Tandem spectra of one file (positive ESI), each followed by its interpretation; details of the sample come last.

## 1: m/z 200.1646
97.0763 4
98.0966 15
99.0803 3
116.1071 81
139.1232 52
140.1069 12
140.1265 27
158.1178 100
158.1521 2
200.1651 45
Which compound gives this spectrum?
Ion C11H22NO2+, likely [M+H]+ of C11H21NO2; structure open. (p = 0.74). RT = 4527 s.
Annotated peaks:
98.0966: C6H12N+
116.1071: C6H14NO+ loss of C5H8O
140.1069: C8H14NO+ loss of C3H8O
158.1178: C8H16NO2+ loss of C3H6
200.1651: C11H22NO2+ (precursor)

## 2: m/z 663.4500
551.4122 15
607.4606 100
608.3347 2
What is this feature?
Ion formula C42H64O4P+; adduct and structure open. A better scan would help confirm this. RT = 4529 s

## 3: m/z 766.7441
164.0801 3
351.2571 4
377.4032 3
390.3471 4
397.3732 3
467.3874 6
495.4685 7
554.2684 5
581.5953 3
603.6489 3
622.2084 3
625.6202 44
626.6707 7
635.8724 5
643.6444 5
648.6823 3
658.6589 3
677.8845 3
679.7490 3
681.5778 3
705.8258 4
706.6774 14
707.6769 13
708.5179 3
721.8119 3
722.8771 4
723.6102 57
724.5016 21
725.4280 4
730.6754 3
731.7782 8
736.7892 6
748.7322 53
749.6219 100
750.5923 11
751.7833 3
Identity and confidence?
Best ion formula, uncertain: C52H96NO2+. RT = 4532 s

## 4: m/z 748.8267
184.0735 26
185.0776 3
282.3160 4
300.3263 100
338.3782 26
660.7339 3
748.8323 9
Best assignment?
Formula candidates: C51H106NO+, score 0.85. If C51H106NO+: fragment formulas: 338.3782 C23H48N+, 300.3263 C19H42NO+, 282.3160 C19H40N+. RT = 4539 s

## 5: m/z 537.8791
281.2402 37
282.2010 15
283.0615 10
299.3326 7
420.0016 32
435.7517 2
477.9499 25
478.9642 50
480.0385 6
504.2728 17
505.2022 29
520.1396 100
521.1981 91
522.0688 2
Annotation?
Likely inorganic or metal-containing ion. A better scan would help confirm this. (p = 0.78). RT = 4540 s

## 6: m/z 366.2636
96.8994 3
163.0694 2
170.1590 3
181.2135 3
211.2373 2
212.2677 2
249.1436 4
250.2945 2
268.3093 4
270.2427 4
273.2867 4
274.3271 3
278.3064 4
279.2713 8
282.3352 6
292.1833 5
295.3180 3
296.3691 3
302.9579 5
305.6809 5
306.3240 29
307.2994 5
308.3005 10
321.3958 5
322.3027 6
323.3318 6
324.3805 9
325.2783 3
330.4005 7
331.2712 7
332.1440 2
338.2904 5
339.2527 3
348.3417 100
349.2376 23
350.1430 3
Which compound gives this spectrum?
Best ion formula, uncertain: C21H36NO4+. Much of the strong signal is not assigned to this ion. RT = 4541 s

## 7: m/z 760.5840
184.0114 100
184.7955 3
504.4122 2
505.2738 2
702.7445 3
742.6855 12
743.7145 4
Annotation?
Ion formula C42H83NO8P+; adduct and structure open. A better scan would help confirm this. RT = 4545 s

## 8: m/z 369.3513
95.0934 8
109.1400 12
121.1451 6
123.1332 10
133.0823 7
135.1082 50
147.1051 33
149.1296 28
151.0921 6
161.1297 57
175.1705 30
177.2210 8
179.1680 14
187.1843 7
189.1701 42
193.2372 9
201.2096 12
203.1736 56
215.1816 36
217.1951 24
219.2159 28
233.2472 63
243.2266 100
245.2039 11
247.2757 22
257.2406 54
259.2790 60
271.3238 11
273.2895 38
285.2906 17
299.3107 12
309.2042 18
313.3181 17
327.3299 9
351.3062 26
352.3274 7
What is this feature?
Ion formula C27H45+; adduct and structure open. A better scan would help confirm this. Much of the strong signal is not assigned to this ion. RT = 4546 s

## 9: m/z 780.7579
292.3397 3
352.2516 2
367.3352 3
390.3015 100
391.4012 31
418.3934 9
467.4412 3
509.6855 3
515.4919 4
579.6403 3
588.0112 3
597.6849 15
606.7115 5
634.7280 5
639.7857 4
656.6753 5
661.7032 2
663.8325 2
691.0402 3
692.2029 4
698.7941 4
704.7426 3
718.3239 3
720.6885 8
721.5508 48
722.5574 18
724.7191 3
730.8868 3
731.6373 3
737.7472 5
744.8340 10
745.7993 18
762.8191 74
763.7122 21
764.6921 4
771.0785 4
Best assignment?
Best ion formula, uncertain: C53H98NO2+. A better scan would help confirm this. Much of the strong signal is not assigned to this ion. RT = 4552 s

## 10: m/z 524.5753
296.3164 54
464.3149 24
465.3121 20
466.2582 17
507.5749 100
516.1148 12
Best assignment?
Best ion formula, uncertain: C35H74NO+. RT = 4565 s

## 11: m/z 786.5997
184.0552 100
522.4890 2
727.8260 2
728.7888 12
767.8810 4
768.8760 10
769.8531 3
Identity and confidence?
Best ion formula, uncertain: C44H85NO8P+. Much of the strong signal is not assigned to this ion. RT = 4581 s

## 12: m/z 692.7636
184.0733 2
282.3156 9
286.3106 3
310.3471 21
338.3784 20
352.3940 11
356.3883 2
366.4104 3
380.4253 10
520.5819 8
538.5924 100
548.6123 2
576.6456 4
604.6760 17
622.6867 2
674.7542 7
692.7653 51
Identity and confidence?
Likely inorganic or metal-containing ion. A better scan would help confirm this. (p = 0.78). RT = 4582 s

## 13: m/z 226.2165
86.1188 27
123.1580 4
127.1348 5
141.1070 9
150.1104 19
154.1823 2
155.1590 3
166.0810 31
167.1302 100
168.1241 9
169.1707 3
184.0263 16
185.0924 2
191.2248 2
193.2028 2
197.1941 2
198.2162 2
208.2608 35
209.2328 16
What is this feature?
Best ion formula, uncertain: C14H28NO+. Much of the strong signal is not assigned to this ion. RT = 4590 s

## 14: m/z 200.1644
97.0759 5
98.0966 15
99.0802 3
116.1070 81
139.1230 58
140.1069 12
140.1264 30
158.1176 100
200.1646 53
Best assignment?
Ion C11H22NO2+, likely [M+H]+ of C11H21NO2; structure open. (p = 0.74). RT = 4592 s.
Annotated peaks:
98.0966: C6H12N+
116.1070: C6H14NO+ loss of C5H8O
140.1069: C8H14NO+ loss of C3H8O
158.1176: C8H16NO2+ loss of C3H6
200.1646: C11H22NO2+ (precursor)

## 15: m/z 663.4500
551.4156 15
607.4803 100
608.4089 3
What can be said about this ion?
Ion formula C42H64O4P+; adduct and structure open. A better scan would help confirm this. Much of the strong signal is not assigned to this ion. RT = 4593 s

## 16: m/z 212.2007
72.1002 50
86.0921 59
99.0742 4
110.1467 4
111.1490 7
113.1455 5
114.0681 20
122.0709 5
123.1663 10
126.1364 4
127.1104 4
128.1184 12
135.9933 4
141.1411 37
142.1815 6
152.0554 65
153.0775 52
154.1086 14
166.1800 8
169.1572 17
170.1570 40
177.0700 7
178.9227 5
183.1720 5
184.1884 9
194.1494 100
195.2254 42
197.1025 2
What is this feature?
Best ion formula, uncertain: C13H26NO+. Much of the strong signal is not assigned to this ion. RT = 4594 s

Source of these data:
Source: Homo sapiens
Acquired on: LTQ Orbitrap Velos
Study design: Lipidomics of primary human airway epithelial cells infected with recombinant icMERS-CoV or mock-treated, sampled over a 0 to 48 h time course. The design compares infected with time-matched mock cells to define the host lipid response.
This injection: treatment: icMERS-CoV infection; extract: MPLEx chloroform/methanol, lipid phase; material: primary human airway epithelial cells; time: 36 h; method: lipidomics, positive mode, LC-MS/MS, LTQ Orbitrap Velos
Data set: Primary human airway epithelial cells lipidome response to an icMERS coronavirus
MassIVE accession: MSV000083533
